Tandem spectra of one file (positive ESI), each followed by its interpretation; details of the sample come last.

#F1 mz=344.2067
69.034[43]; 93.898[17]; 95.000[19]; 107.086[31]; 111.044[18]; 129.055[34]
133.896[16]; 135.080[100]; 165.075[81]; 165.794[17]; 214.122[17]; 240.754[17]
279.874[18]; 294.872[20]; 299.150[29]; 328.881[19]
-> Tentative composition C17H30NO6+. Confidence 0.64. Collision energy 30.
Peak formulas, by exact mass: 69.034 = C4H5O+; 107.086 = C8H11+; 111.044 = C6H7O2+; 129.055 = C6H9O3+; 135.080 = C9H11O+; 165.075 = C6H13O5+; 299.150 = C15H23O6+ loss of C2H7N

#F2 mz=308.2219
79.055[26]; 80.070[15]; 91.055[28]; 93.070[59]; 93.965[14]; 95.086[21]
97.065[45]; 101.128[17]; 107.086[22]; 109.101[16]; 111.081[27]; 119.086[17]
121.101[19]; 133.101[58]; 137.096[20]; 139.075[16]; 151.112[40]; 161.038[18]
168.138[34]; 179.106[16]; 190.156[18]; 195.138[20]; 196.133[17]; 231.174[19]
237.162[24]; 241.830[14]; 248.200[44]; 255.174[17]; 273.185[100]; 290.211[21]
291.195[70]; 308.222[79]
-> The ion is C18H30NO3+. Confidence 0.99. Collision energy 30.
Peak formulas, by exact mass: 79.055 = C6H7+; 91.055 = C7H7+; 93.070 = C7H9+; 95.086 = C7H11+; 97.065 = C6H9O+; 107.086 = C8H11+; 109.101 = C8H13+; 111.081 = C7H11O+; 119.086 = C9H11+; 121.101 = C9H13+; 133.101 = C10H13+; 137.096 = C9H13O+; 139.075 = C8H11O2+; 151.112 = C10H15O+; 195.138 = C12H19O2+; 255.174 = C18H23O+ loss of 2 H2O + NH3; 308.222 = precursor

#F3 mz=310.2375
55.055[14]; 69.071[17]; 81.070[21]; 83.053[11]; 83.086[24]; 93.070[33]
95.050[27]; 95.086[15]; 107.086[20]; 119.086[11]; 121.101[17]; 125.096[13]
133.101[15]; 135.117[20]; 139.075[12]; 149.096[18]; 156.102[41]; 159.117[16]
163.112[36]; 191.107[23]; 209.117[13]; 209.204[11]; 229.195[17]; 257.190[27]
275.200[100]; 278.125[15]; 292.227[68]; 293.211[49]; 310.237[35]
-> The ion is C18H32NO3+. Confidence 1.00. Collision energy 30.
Peak formulas, by exact mass: 55.055 = C4H7+; 69.071 = C5H9+; 81.070 = C6H9+; 83.086 = C6H11+; 93.070 = C7H9+; 95.050 = C6H7O+; 95.086 = C7H11+; 107.086 = C8H11+; 119.086 = C9H11+; 121.101 = C9H13+; 125.096 = C8H13O+; 133.101 = C10H13+; 135.117 = C10H15+; 139.075 = C8H11O2+; 149.096 = C10H13O+; 156.102 = C8H14NO2+; 159.117 = C12H15+; 163.112 = C11H15O+; 209.117 = C12H17O3+; 229.195 = C17H25+ loss of CH7NO3; 257.190 = C18H25O+ loss of 2 H2O + NH3; 310.237 = precursor

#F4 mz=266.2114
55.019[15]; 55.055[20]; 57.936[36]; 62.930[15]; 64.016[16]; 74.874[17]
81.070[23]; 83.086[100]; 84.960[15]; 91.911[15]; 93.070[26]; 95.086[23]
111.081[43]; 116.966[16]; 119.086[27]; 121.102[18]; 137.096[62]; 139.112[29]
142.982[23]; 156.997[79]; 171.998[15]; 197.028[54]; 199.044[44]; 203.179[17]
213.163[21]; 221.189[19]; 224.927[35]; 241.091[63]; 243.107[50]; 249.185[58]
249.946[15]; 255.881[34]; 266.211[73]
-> Mass differences fit NH3 to 249.185. Low-mass fragments fit 137.096 C9H13O+, 121.102 C9H13+, 119.086 C9H11+, 111.081 C7H11O+, 95.086 C7H11+, 93.070 C7H9+, 83.086 C6H11+, 81.070 C6H9+. Collision energy 30.

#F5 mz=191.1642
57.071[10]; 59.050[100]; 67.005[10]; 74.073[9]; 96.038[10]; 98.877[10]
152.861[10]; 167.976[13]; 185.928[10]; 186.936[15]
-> Likely formula C10H22O3 ([M+H]+, ion C10H23O3+). Confidence 0.90. Collision energy 30.
Peak formulas, by exact mass: 57.071 = C4H9+; 59.050 = C3H7O+
Ranked candidates for C10H22O3 [M+H]+: 3-(3-butoxypropoxy)propan-1-ol, CCCCOCCCOCCCO (in silico) (0.13); not listed (0.87)

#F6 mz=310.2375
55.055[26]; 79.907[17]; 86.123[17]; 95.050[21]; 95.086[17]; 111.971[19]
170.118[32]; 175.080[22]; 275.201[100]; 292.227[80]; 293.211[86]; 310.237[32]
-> The ion is C18H32NO3+. Collision energy 30.

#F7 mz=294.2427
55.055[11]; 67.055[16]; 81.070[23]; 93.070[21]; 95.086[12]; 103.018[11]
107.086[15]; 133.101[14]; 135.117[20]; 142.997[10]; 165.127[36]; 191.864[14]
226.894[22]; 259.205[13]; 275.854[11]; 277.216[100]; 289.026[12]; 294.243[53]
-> The ion is C18H32NO2+. Confidence 0.98. Collision energy 30.
Peak formulas, by exact mass: 55.055 = C4H7+; 67.055 = C5H7+; 81.070 = C6H9+; 93.070 = C7H9+; 95.086 = C7H11+; 107.086 = C8H11+; 133.101 = C10H13+; 135.117 = C10H15+; 165.127 = C11H17O+; 294.243 = precursor

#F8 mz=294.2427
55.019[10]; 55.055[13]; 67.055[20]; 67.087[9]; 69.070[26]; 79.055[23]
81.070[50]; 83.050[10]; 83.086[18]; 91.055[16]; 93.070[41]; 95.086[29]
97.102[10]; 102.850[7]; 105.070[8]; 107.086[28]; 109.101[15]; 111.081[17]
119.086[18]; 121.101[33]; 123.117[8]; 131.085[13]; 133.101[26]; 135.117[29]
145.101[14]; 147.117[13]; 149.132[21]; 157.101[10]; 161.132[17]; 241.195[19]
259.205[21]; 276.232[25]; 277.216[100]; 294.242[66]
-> The ion is C18H32NO2+. Confidence 1.00. Collision energy 30.
Peak formulas, by exact mass: 55.019 = C3H3O+; 55.055 = C4H7+; 67.055 = C5H7+; 69.070 = C5H9+; 79.055 = C6H7+; 81.070 = C6H9+; 83.050 = C5H7O+; 83.086 = C6H11+; 91.055 = C7H7+; 93.070 = C7H9+; 95.086 = C7H11+; 97.102 = C7H13+; 105.070 = C8H9+; 107.086 = C8H11+; 109.101 = C8H13+; 111.081 = C7H11O+; 119.086 = C9H11+; 121.101 = C9H13+; 123.117 = C9H15+; 131.085 = C10H11+; 133.101 = C10H13+; 135.117 = C10H15+; 145.101 = C11H13+; 147.117 = C11H15+; 149.132 = C11H17+; 157.101 = C12H13+; 161.132 = C12H17+; 241.195 = C18H25+ loss of 2 H2O + NH3; 294.242 = precursor
